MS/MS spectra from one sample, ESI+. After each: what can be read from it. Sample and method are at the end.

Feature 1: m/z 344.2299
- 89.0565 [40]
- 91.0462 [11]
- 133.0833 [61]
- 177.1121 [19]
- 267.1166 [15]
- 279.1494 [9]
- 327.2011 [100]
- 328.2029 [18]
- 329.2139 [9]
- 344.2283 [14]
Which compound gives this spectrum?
Composition C14H34NO8+; not identified further. This scan alone may not settle the call. Much of the strong signal is not assigned to this ion. tR 1.7 min.

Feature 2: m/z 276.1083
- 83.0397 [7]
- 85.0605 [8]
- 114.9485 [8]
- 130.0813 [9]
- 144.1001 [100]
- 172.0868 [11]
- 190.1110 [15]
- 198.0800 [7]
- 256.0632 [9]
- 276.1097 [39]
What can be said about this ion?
Best ion formula, uncertain: C11H18NO7+. This scan alone may not settle the call. tR 1.3 min.

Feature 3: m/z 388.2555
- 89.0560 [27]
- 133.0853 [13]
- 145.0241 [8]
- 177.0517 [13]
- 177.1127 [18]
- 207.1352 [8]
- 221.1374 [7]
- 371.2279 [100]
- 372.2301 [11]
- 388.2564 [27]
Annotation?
[M+NH4]+ of C16H34O9, probably Octaethylene glycol, OCCOCCOCCOCCOCCOCCOCCOCCO. Likely class: Organooxygen compounds. This scan alone may not settle the call. tR 1.8 min.
Candidates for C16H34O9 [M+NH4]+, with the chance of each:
  0.85 Octaethylene glycol, OCCOCCOCCOCCOCCOCCOCCOCCO
  0.15 none of these

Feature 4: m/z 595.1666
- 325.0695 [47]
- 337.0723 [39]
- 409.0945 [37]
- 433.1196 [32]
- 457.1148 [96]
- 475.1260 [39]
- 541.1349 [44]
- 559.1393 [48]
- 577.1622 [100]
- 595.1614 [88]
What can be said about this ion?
Main product ions: 559.1393 C27H27O13+, 541.1349 C27H25O12+, 475.1260 C23H23O11+, 325.0695 C18H13O6+. Composition C27H31O15+; not identified further. tR 1.7 min.

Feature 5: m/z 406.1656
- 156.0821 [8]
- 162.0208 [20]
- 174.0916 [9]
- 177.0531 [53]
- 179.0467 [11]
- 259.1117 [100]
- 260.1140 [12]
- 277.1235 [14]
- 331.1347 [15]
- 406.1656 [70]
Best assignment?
Best ion formula, uncertain: C24H24NO5+. This scan alone may not settle the call. tR 1.6 min.

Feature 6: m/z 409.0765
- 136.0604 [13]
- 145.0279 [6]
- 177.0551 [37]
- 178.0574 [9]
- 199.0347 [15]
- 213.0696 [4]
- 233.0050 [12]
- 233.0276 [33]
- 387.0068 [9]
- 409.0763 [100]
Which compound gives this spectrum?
[M+Na]+ of C16H18O11, probably O-Feruloylgalactaric acid, COc1cc(C=CC(=O)OC(C(=O)O)C(O)C(O)C(O)C(=O)O)ccc1O. Likely class: Organooxygen compounds. This scan alone may not settle the call. tR 1.4 min.
Candidates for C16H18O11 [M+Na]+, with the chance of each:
  0.80 O-Feruloylgalactaric acid, COc1cc(C=CC(=O)OC(C(=O)O)C(O)C(O)C(O)C(=O)O)ccc1O
  0.20 none of these

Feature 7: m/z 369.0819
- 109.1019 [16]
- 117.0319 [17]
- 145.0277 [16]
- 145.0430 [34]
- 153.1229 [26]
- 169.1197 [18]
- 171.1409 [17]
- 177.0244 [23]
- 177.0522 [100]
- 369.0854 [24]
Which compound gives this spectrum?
Best ion formula, uncertain: C16H17O10+. This scan alone may not settle the call. Much of the strong signal is not assigned to this ion. tR 1.4 min.

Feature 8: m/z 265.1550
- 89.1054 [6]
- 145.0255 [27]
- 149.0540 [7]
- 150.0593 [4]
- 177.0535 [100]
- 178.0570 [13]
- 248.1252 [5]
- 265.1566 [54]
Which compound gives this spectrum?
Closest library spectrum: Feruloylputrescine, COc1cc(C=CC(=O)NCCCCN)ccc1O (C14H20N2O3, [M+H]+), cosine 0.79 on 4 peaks; too weak to name it. Tentative formulas, best first: C14H21N2O3+ (score 0.68, explains 32%). The first would be C14H20N2O3 as [M+H]+. If C14H21N2O3+: fragments: 248.1252 C14H18NO3+, 177.0535 C10H9O3+. tR 1.3 min.

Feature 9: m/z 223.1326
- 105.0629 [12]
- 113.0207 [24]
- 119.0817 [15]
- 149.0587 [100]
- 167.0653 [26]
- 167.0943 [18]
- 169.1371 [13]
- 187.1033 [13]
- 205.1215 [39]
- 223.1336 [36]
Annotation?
Composition C13H19O3+; not identified further. tR 1.8 min.

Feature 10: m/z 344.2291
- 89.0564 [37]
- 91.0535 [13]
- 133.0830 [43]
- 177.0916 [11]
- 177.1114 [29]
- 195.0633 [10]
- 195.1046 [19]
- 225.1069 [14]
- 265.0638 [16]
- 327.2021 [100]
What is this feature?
[M+NH4]+ of C14H30O8, probably heptaethylene glycol, OCCOCCOCCOCCOCCOCCOCCO. Likely class: Organooxygen compounds. This scan alone may not settle the call. tR 1.6 min.
Candidates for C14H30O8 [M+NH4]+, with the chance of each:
  0.89 heptaethylene glycol, OCCOCCOCCOCCOCCOCCOCCO
  0.11 none of these

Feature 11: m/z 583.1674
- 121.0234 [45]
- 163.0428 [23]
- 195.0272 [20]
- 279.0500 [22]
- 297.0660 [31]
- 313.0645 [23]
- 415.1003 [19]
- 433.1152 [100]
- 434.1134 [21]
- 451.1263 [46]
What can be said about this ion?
Fragment formulas: 415.1003 C21H19O9+, 279.0500 C13H11O7+, 195.0272 C9H7O5+. Best ion formula, uncertain: C26H31O15+. tR 1.7 min.

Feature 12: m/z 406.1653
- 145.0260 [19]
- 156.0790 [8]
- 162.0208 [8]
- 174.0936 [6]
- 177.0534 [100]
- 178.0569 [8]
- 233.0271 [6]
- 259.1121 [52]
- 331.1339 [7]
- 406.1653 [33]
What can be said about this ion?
Composition C24H24NO5+; not identified further. This scan alone may not settle the call. tR 1.6 min.

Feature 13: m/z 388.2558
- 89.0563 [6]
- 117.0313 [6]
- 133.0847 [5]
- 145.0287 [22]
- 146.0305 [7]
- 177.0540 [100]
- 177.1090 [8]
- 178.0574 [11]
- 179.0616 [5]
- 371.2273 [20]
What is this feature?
Best ion formula, uncertain: C16H38NO9+. This spectrum alone may not be enough to confirm it. tR 1.7 min.
Candidates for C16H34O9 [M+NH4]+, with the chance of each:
  0.29 Octaethylene glycol, OCCOCCOCCOCCOCCOCCOCCOCCO
  0.71 none of these

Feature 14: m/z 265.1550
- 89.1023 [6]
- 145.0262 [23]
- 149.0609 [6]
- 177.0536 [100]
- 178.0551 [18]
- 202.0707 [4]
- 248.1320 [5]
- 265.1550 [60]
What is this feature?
[M+H]+ of C14H20N2O3; a weak lead is Feruloylputrescine, COc1cc(C=CC(=O)NCCCCN)ccc1O or something close to it. This scan alone may not settle the call. tR 1.4 min.
Candidates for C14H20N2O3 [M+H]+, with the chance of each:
  0.34 Feruloylputrescine, COc1cc(C=CC(=O)NCCCCN)ccc1O
  0.05 COc1ccc(C=CC(=O)NCCCCN)cc1O
  0.61 none of these

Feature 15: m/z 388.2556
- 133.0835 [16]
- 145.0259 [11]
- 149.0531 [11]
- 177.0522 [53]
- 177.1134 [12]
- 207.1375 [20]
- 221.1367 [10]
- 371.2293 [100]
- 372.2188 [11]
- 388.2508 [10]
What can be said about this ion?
[M+NH4]+ of C16H34O9, probably Octaethylene glycol, OCCOCCOCCOCCOCCOCCOCCOCCO. Likely class: Organooxygen compounds. This scan alone may not settle the call. tR 1.8 min.
Candidates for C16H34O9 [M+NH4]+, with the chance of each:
  0.85 Octaethylene glycol, OCCOCCOCCOCCOCCOCCOCCOCCO
  0.15 none of these

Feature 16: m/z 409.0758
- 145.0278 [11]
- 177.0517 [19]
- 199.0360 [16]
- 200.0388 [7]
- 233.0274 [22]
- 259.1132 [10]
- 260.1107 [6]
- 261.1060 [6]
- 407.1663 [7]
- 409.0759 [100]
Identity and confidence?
C16H18NaO11+; most likely C16H18O11 as [M+Na]+. No structure assigned. This scan alone may not settle the call. tR 1.5 min.
Candidates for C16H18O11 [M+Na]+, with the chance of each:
  0.14 O-Feruloylgalactaric acid, COc1cc(C=CC(=O)OC(C(=O)O)C(O)C(O)C(O)C(=O)O)ccc1O
  0.86 none of these

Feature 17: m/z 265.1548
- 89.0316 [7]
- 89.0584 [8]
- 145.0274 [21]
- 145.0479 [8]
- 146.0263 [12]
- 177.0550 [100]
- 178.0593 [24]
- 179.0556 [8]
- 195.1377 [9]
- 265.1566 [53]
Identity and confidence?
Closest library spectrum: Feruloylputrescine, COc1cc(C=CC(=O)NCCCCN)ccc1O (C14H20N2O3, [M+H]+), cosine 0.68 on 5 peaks; too weak to name it. Tentative formulas, best first: C14H21N2O3+ (score 0.23, explains 45%). By mass alone: 89.0584 C4H9O2+. tR 1.4 min.

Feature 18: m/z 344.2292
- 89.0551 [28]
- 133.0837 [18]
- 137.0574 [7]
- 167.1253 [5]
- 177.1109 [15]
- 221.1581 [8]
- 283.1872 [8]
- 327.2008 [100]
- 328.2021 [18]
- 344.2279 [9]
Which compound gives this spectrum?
[M+NH4]+ of C14H30O8, probably heptaethylene glycol, OCCOCCOCCOCCOCCOCCOCCO. Likely class: Organooxygen compounds. This scan alone may not settle the call. tR 1.6 min.
Candidates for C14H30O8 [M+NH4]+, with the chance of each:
  0.89 heptaethylene glycol, OCCOCCOCCOCCOCCOCCOCCO
  0.11 none of these

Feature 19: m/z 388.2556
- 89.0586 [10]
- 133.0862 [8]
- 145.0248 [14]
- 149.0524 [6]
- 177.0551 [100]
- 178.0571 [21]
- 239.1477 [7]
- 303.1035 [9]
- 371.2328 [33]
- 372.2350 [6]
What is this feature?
Best ion formula, uncertain: C16H38NO9+. This spectrum alone may not be enough to confirm it. tR 1.7 min.
Candidates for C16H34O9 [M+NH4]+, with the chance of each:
  0.29 Octaethylene glycol, OCCOCCOCCOCCOCCOCCOCCOCCO
  0.71 none of these

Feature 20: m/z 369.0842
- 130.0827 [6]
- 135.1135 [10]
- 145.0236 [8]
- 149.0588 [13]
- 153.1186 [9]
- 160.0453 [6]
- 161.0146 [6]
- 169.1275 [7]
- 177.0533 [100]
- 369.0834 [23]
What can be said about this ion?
C16H17O10+; most likely C16H16O10 as [M+H]+. No structure assigned. This scan alone may not settle the call. tR 1.5 min.

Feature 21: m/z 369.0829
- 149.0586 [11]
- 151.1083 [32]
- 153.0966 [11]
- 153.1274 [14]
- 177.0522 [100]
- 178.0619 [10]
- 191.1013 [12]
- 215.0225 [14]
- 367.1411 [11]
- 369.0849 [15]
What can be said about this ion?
Best ion formula, uncertain: C16H17O10+. This scan alone may not settle the call. tR 1.4 min.

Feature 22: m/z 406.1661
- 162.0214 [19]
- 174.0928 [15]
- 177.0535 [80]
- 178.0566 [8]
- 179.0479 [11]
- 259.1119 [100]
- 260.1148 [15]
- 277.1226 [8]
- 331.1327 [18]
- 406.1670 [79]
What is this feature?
Best ion formula, uncertain: C24H24NO5+. This scan alone may not settle the call. tR 1.6 min.

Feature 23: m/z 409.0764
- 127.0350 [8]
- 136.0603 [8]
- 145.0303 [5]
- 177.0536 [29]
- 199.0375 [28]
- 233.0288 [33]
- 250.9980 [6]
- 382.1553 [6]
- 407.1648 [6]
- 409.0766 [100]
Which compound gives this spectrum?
[M+Na]+ of C16H18O11, probably O-Feruloylgalactaric acid, COc1cc(C=CC(=O)OC(C(=O)O)C(O)C(O)C(O)C(=O)O)ccc1O. Likely class: Organooxygen compounds. This scan alone may not settle the call. tR 1.4 min.
Candidates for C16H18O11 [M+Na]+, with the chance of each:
  0.80 O-Feruloylgalactaric acid, COc1cc(C=CC(=O)OC(C(=O)O)C(O)C(O)C(O)C(=O)O)ccc1O
  0.20 none of these

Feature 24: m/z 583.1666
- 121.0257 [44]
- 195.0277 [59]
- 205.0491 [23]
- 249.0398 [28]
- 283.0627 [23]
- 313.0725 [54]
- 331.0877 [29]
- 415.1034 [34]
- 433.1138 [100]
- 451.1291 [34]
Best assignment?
Fragment formulas: 331.0877 C10H19O12+, 283.0627 C9H15O10+, 249.0398 C12H9O6+, 195.0277 C9H7O5+. Best ion formula, uncertain: C26H31O15+. tR 1.7 min.

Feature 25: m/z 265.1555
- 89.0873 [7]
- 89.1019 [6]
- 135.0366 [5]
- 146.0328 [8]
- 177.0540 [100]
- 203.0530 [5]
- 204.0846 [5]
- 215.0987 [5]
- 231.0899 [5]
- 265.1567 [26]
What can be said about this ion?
[M+H]+ of C14H20N2O3; probably Feruloylputrescine, COc1cc(C=CC(=O)NCCCCN)ccc1O or a near isomer. tR 1.4 min.
Candidates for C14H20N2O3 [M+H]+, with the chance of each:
  0.36 Feruloylputrescine, COc1cc(C=CC(=O)NCCCCN)ccc1O
  0.08 COc1ccc(C=CC(=O)NCCCCN)cc1O
  0.56 none of these

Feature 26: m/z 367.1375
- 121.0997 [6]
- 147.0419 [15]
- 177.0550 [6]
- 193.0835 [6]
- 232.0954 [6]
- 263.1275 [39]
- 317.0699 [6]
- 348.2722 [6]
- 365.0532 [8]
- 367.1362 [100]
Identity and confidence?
Best ion formula, uncertain: C16H24NaO8+. This scan alone may not settle the call. tR 1.8 min.

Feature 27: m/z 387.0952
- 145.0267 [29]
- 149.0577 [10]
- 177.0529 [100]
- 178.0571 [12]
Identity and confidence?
C16H19O11+; most likely C16H18O11 as [M+H]+. No structure assigned. This scan alone may not settle the call. tR 1.3 min.
Candidates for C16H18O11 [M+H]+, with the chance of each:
  0.26 O-Feruloylgalactaric acid, COc1cc(C=CC(=O)OC(C(=O)O)C(O)C(O)C(O)C(=O)O)ccc1O
  0.74 none of these

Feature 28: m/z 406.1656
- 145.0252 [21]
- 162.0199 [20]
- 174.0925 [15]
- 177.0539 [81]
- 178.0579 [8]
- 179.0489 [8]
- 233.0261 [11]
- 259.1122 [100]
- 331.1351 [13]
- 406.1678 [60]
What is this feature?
Neutral losses: C2H5NO2 to 331.1351. tR 1.6 min.

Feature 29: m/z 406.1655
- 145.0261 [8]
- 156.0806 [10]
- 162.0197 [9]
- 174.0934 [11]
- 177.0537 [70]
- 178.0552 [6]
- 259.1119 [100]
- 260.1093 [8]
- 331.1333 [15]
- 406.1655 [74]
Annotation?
Composition C24H24NO5+; not identified further. This scan alone may not settle the call. tR 1.6 min.

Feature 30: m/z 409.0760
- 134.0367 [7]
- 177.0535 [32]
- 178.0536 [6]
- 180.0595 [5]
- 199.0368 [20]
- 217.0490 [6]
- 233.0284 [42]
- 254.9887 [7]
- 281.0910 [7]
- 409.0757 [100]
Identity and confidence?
[M+Na]+ of C16H18O11, probably O-Feruloylgalactaric acid, COc1cc(C=CC(=O)OC(C(=O)O)C(O)C(O)C(O)C(=O)O)ccc1O. Likely class: Organooxygen compounds. This scan alone may not settle the call. tR 1.4 min.
Candidates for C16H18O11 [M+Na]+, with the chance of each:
  0.80 O-Feruloylgalactaric acid, COc1cc(C=CC(=O)OC(C(=O)O)C(O)C(O)C(O)C(=O)O)ccc1O
  0.20 none of these

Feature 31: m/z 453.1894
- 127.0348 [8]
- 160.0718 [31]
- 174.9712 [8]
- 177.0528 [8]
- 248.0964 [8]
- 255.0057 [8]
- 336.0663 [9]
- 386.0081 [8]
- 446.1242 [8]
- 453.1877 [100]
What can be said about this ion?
C21H29N2O9+; most likely C21H28N2O9 as [M+H]+. No structure assigned. This scan alone may not settle the call. tR 1.3 min.
Candidates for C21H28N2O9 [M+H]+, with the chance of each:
  0.10 CN(C)CCc1c[nH]c2ccc(OC3OC(COC(=O)CC(=O)O)C(O)C(O)C3O)cc12 (in silico)
  0.05 CN(C)CCc1c[nH]c2cccc(OC3OC(COC(=O)CC(=O)O)C(O)C(O)C3O)c12 (in silico)
  0.85 none of these

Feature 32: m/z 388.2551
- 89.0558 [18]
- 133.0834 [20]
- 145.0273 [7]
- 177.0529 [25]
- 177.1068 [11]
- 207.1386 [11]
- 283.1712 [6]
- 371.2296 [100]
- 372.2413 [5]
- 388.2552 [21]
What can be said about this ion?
[M+NH4]+ of C16H34O9, probably Octaethylene glycol, OCCOCCOCCOCCOCCOCCOCCOCCO. Likely class: Organooxygen compounds. This scan alone may not settle the call. tR 1.8 min.
Candidates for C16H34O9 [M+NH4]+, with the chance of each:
  0.85 Octaethylene glycol, OCCOCCOCCOCCOCCOCCOCCOCCO
  0.15 none of these

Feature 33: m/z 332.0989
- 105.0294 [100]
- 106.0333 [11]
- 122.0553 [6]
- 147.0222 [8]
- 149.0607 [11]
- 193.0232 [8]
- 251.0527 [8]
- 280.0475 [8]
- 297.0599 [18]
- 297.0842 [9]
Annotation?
Composition C13H18NO9+; not identified further. This scan alone may not settle the call. Much of the strong signal is not assigned to this ion. tR 1.6 min.

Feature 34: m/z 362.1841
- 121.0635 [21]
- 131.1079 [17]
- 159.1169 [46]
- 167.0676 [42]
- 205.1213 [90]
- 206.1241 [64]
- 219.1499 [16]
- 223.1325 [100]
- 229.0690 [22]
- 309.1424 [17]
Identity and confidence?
C16H28NO8+; most likely C16H24O8 as [M+NH4]+. No structure assigned. This scan alone may not settle the call. tR 1.8 min.

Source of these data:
Organism or sample type: Citrus sinensis
Acquired on: maXis 4G
Extract: ethanol (100%)
Material: leaf
Dataset: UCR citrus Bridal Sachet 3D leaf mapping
Tags: citrus, orange, HLB, greening, leaf
Repository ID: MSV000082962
